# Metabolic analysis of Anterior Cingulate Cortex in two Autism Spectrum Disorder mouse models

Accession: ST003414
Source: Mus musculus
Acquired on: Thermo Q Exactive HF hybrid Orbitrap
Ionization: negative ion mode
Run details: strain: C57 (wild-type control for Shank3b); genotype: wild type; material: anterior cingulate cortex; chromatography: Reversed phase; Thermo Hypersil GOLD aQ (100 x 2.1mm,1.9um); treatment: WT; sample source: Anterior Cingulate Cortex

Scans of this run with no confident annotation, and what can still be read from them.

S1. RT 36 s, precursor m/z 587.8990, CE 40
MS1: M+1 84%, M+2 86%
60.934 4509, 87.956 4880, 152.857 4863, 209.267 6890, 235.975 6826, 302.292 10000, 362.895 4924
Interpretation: Reads as inorganic or metal-containing ion. Estimated probability 0.65.

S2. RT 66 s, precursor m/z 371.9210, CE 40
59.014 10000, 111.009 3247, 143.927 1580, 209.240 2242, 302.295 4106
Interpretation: Unknown.

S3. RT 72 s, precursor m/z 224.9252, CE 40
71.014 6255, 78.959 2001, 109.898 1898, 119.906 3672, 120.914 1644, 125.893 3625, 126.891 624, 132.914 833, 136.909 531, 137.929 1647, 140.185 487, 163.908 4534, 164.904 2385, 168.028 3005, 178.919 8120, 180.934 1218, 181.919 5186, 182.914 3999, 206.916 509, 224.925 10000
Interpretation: Reads as inorganic or metal-containing ion. Estimated probability 0.80.

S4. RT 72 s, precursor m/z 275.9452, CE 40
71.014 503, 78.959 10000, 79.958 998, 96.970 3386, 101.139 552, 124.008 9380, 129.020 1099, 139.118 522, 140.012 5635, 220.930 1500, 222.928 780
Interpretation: Unassigned. The spectrum may be mixed.

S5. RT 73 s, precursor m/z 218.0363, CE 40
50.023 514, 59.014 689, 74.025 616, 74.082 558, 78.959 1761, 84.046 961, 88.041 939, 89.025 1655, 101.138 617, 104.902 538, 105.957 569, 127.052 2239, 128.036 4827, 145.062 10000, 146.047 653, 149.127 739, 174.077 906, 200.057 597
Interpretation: No confident match or formula.

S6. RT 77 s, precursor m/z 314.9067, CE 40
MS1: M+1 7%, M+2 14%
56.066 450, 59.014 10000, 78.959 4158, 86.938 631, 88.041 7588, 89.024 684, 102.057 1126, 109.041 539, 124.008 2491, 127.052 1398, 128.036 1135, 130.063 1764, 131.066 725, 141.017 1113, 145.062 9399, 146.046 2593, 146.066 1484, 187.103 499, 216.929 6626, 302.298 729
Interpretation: Neutral losses: H3PO4 to 216.929.

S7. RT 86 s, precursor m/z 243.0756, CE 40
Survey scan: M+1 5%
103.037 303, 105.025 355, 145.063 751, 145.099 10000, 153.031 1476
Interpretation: Neutral losses: H3PO4 to 145.099. Ranked ion formulas (unconfirmed): C6H16N2O6P- (69% of fragment height). If right, neutral C6H17N2O6P, [M-H]-. If C6H16N2O6P-: assigned ions: 153.031 C6H5N2O3-, 145.099 C6H13N2O2-.

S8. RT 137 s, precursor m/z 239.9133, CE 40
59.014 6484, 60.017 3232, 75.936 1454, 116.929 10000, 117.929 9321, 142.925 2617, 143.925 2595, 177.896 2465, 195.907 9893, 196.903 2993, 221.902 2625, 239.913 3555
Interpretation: Reads as inorganic or metal-containing ion. Estimated probability 0.80.

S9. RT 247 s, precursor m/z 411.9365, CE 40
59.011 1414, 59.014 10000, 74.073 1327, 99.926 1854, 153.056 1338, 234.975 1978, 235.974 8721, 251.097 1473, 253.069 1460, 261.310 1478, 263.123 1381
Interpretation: Unassigned.

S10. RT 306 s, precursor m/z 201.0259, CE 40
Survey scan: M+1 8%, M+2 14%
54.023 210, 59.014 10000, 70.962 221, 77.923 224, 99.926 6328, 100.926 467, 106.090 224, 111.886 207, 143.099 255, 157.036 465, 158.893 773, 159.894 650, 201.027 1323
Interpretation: Reads as inorganic or metal-containing ion. A better scan would help confirm this. Estimated probability 0.78.

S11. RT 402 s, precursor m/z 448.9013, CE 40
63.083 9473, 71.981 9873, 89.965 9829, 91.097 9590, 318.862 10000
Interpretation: Reads as inorganic or metal-containing ion. Estimated probability 0.65.

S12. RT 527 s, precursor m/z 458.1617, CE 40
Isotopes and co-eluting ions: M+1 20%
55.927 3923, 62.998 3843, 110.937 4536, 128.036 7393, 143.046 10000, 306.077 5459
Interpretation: Best ion formula, uncertain: C27H24NO6-. Some main peaks are unassigned, so the spectrum may be mixed.

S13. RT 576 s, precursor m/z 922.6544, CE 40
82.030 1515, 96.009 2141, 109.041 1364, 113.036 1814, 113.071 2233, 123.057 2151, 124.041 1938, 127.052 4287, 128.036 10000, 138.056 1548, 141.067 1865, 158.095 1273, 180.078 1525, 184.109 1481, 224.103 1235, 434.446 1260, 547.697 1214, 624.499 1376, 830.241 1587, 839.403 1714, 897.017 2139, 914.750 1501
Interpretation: Not annotated. The spectrum may be mixed.

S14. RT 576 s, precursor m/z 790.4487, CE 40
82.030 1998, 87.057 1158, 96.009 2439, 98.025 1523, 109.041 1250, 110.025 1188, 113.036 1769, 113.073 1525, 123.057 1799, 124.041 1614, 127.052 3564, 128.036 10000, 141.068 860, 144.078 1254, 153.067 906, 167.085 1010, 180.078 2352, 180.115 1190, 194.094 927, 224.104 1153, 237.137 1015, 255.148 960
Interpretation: Not annotated. The spectrum may be mixed.

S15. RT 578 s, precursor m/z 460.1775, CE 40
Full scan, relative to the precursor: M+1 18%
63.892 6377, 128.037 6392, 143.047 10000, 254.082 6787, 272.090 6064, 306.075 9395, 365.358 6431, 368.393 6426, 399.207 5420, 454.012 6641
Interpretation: Best ion formula, uncertain: C19H30N3O8S-.

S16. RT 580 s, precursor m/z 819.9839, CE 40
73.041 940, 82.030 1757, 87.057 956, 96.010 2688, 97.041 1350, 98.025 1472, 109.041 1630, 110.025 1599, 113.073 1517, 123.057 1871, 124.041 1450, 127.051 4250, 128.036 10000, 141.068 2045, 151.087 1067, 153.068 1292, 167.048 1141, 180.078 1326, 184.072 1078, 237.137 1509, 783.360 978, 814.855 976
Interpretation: Not annotated. The spectrum may be mixed.

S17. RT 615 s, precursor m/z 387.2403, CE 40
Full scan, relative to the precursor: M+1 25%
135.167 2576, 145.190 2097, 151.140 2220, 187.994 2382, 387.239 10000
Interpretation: Best ion formula, uncertain: C20H35O7-. Another ion of the same compound would help confirm this.

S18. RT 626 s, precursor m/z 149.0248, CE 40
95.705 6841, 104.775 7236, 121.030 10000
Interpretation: Best ion formula, uncertain: C8H5O3-. A better scan would help confirm this.

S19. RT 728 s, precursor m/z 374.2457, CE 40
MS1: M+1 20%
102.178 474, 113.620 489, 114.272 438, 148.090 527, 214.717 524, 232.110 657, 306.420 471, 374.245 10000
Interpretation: Best ion formula, uncertain: C21H32N3O3-. A better scan would help confirm this.

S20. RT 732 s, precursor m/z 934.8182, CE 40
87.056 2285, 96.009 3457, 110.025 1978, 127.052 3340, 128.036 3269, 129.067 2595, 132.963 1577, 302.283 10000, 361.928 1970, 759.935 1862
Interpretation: Not annotated. The spectrum may be mixed.

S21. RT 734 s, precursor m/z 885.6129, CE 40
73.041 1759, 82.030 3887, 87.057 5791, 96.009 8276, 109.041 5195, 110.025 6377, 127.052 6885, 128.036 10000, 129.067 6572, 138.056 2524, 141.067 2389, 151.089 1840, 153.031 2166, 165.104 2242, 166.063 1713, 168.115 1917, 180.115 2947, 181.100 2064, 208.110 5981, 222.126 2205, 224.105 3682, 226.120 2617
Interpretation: Unassigned. The spectrum may be mixed.

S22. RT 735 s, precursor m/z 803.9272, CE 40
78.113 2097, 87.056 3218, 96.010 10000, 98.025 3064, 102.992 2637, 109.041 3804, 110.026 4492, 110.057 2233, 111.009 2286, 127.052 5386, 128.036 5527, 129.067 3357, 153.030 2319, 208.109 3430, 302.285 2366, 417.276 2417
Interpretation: No annotation. The spectrum may be mixed.
